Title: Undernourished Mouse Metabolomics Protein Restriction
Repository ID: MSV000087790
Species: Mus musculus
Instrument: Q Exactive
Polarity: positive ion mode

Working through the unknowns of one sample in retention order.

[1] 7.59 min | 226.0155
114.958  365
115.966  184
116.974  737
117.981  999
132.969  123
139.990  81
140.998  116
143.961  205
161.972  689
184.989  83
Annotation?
Likely inorganic or metal-containing ion. (p = 0.80)

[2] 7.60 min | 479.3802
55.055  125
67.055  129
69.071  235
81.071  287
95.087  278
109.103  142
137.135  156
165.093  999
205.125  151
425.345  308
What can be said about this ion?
Low-mass fragments fit 81.071 C6H9+, 69.071 C5H9+, 67.055 C5H7+, 55.055 C4H7+.

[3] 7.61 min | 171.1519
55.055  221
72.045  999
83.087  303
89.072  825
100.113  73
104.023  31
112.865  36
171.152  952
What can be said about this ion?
Low-mass fragments fit 89.072 C3H9N2O+, 83.087 C6H11+, 72.045 C3H6NO+, 55.055 C4H7+.

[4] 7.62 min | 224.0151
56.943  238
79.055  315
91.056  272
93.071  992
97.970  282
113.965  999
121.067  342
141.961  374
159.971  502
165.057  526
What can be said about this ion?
No confident match or formula.

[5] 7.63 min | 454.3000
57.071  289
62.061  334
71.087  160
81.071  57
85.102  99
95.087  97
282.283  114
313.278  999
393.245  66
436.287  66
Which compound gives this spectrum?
Ranked ion formulas (unconfirmed): C25H44NO4S+ (score 0.78, explains 84%). If right, neutral C25H43NO4S, [M+H]+. Under C25H44NO4S+: fragments: 436.287 C25H42NO3S+, 393.245 C23H37O3S+, 85.102 C6H13+, 81.071 C6H9+, 71.087 C5H11+, 62.061 C2H8NO+, 57.071 C4H9+.

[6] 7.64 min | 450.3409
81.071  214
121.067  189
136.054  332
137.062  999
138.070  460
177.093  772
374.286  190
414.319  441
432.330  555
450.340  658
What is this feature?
Losses from the precursor: H2O to 432.330, 2 H2O to 414.319. Low-mass fragments fit 81.071 C6H9+.

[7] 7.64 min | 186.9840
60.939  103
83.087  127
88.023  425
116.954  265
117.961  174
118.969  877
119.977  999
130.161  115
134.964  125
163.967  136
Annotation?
Likely inorganic or metal-containing ion. (p = 0.80)

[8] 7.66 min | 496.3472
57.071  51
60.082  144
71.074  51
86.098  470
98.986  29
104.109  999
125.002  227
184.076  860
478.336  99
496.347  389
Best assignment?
Low-mass fragments fit 60.082 C3H10N+, 57.071 C4H9+.

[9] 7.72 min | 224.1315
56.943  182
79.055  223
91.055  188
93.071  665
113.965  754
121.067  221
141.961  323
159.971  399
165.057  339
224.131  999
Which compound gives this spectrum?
Losses from the precursor: C3H9N to 165.057.

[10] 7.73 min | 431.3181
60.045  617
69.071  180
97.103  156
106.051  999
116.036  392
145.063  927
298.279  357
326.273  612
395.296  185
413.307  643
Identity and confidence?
Losses from the precursor: H2O to 413.307, 2 H2O to 395.296. Low-mass fragments fit 69.071 C5H9+, 60.045 C2H6NO+.

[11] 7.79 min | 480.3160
55.055  163 "C4H7+"
62.061  214 "C2H8NO+"
67.055  115 "C5H7+"
69.071  216 "C5H9+"
81.071  137 "C6H9+"
83.087  181 "C6H11+"
95.087  212
149.098  188 "C7H17OS+"
165.093  333 "C7H17O2S+"
339.293  999
Annotation?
Best ion formula, uncertain: C27H46NO4S+. This spectrum alone may not be enough to confirm it. (p = 0.53)

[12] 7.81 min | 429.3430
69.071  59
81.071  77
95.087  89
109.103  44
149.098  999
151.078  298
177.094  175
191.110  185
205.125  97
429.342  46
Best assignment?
Low-mass fragments fit 95.087 C7H11+, 81.071 C6H9+, 69.071 C5H9+.

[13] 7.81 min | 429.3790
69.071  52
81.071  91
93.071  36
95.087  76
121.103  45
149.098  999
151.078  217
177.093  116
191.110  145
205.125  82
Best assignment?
Low-mass fragments fit 81.071 C6H9+, 69.071 C5H9+.

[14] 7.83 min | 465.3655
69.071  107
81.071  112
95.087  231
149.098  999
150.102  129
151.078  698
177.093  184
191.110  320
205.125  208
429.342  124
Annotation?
Losses from the precursor: 2 H2O to 429.342. Low-mass fragments fit 81.071 C6H9+, 69.071 C5H9+.

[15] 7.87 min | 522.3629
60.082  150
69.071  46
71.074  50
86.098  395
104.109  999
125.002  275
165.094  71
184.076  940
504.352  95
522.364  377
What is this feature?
Low-mass fragments fit 86.098 C5H12N+, 60.082 C3H10N+.

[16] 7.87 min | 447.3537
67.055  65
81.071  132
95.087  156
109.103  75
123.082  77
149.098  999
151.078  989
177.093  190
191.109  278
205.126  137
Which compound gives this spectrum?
Low-mass fragments fit 81.071 C6H9+, 67.055 C5H7+.

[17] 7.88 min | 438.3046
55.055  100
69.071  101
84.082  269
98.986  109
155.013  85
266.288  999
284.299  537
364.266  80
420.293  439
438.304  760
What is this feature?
Losses from the precursor: H2O to 420.293. Low-mass fragments fit 84.082 C5H10N+, 69.071 C5H9+, 55.055 C4H7+. Often a marker: 84.082 (lysine or pipecolate immonium); isomers are possible.

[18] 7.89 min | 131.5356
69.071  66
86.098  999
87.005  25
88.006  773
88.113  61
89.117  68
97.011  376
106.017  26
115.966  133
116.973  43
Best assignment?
Unknown.

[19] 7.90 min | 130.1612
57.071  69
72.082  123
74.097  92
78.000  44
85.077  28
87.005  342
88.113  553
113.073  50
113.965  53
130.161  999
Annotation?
Losses from the precursor: C3H6 to 88.113, C4H8 to 74.097. Low-mass fragments fit 88.113 C5H14N+, 74.097 C4H12N+, 72.082 C4H10N+, 57.071 C4H9+.

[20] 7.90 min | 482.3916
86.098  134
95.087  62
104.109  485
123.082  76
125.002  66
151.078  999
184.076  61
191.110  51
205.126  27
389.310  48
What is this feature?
Low-mass fragments fit 95.087 C7H11+, 86.098 C5H12N+.

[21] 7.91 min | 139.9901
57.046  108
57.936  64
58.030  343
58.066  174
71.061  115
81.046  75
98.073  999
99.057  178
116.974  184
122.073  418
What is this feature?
Unknown.

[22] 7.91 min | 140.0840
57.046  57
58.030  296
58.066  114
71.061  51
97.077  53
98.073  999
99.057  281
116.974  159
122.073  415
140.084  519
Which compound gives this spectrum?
Losses from the precursor: H2O to 122.073, C2H2O to 98.073. Low-mass fragments fit 71.061 C3H7N2+, 58.066 C3H8N+, 58.030 C2H4NO+, 57.046 C2H5N2+.

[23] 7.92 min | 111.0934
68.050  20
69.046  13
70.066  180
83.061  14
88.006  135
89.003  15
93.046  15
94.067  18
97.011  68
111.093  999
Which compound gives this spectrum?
Low-mass fragments fit 83.061 C4H7N2+, 70.066 C4H8N+, 69.046 C3H5N2+, 68.050 C4H6N+. Often a marker: 70.066 (proline immonium); isomers are possible.

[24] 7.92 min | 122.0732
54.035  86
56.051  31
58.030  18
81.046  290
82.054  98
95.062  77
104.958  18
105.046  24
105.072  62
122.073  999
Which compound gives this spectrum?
Losses from the precursor: HCN to 95.062. Low-mass fragments fit 81.046 C4H5N2+, 54.035 C3H4N+.

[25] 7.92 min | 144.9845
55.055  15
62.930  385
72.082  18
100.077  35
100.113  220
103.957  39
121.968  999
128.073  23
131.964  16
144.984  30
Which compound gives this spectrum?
Likely inorganic or metal-containing ion. (p = 0.80)

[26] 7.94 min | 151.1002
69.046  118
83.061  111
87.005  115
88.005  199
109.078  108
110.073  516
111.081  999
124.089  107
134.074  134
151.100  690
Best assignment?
Losses from the precursor: NH3 to 134.074, HCN to 124.089. Low-mass fragments fit 83.061 C4H7N2+, 69.046 C3H5N2+.

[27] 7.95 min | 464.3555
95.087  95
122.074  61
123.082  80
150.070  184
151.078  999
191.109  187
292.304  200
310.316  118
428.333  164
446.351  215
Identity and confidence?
Losses from the precursor: 2 H2O to 428.333.

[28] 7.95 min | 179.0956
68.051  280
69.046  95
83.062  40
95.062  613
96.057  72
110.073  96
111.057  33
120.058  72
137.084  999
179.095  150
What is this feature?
Losses from the precursor: C2H2O to 137.084. Low-mass fragments fit 69.046 C3H5N2+, 68.051 C4H6N+.

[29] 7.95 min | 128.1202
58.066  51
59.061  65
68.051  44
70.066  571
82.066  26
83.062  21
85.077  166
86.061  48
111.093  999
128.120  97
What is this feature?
Losses from the precursor: NH3 to 111.093. Low-mass fragments fit 85.077 C4H9N2+, 70.066 C4H8N+, 59.061 C2H7N2+, 58.066 C3H8N+. Often a marker: 70.066 (proline immonium); isomers are possible.

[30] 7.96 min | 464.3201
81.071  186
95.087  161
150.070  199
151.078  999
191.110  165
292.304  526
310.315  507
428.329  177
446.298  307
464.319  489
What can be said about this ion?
Low-mass fragments fit 81.071 C6H9+.

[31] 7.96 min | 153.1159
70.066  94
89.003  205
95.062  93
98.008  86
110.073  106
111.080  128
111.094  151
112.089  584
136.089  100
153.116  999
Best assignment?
Losses from the precursor: NH3 to 136.089. Low-mass fragments fit 70.066 C4H8N+. Often a marker: 70.066 (proline immonium); isomers are possible.

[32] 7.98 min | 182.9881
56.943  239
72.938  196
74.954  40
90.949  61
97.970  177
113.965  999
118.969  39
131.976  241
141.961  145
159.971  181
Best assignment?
Likely inorganic or metal-containing ion. (p = 0.80)

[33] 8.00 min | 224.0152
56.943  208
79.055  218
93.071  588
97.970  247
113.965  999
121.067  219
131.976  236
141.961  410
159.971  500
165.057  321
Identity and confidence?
No annotation.

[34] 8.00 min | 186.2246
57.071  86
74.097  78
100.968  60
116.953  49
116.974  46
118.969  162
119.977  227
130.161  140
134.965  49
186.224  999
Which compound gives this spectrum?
Losses from the precursor: C4H8 to 130.161. Low-mass fragments fit 74.097 C4H12N+, 57.071 C4H9+.
